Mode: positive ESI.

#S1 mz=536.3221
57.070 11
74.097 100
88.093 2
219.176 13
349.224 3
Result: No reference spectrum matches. No formula scored well. Small ions: 74.097 C4H12N+, 57.070 C4H9+. Elutes at 8.4 min.

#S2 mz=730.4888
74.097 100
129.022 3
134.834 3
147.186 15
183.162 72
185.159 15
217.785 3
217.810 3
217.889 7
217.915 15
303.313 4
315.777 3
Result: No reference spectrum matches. Ranked ion formulas (unconfirmed): C42H68NO9+ 0.40. Small ions: 74.097 C4H12N+. Elutes at 8.4 min.

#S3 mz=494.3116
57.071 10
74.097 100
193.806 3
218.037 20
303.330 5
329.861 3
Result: Ion formula probably C27H44NO7+. This ion alone may not settle the call. Elutes at 8.4 min.
Peaks:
  74.097 = C4H12N+
  57.071 = C4H9+

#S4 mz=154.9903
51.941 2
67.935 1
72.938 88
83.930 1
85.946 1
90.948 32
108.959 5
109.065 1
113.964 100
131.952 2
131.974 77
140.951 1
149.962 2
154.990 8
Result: Likely inorganic or metal-containing ion. Elutes at 8.3 min.

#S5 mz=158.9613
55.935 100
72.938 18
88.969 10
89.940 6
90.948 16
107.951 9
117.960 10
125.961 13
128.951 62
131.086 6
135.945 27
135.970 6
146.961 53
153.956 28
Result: Likely inorganic or metal-containing ion. Elutes at 8.3 min.

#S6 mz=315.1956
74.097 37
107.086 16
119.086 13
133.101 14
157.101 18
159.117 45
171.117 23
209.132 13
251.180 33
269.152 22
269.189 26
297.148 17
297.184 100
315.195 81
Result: The ion is C20H27O3+. Class: Prenol lipids. This scan alone may not settle the call. Elutes at 8.4 min.
Peaks:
  315.195 = precursor
  251.180 = C19H23+ (loss of CH2O2 + H2O)
  171.117 = C13H15+
  159.117 = C12H15+
  157.101 = C12H13+
  133.101 = C10H13+
  119.086 = C9H11+
  107.086 = C8H11+

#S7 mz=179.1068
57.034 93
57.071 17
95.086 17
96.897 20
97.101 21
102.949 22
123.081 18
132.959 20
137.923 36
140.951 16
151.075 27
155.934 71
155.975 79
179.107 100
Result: Likely formula C11H14O2 ([M+H]+, ion C11H15O2+). Elutes at 8.4 min.

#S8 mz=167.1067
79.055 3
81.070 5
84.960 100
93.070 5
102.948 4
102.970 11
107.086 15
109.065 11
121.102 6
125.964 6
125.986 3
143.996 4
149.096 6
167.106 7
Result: Likely formula C10H14O2 ([M+H]+, ion C10H15O2+). Much of the strong signal is not assigned to this ion. Elutes at 8.3 min.

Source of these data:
Source given for the study: environmental samples
MS platform: Q Exactive
Material: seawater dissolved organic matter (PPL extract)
Depth: 125m
Method: LC-MS/MS positive mode, Q Exactive
Time: start (T0)
Setting: shipboard incubation experiment
Project: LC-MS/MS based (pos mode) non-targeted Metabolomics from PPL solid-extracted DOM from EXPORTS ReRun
Keywords: dom, EXPORTS, Marine Metabolomics
MassIVE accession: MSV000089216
